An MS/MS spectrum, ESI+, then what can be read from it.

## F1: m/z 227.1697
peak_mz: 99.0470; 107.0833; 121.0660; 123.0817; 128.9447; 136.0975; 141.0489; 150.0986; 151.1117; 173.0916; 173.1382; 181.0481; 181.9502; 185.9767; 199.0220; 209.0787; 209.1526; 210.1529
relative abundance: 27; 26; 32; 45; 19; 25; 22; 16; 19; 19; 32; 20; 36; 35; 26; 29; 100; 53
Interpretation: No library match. No formula scored well. Precursor loses 3 H2O to 173.1382. It comes off at 2.9 min.

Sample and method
Organism or sample type: Homo sapiens
MS platform: maXis
Preparation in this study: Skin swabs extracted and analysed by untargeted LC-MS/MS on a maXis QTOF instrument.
Material: skin swab
Clinical group: healthy
Study: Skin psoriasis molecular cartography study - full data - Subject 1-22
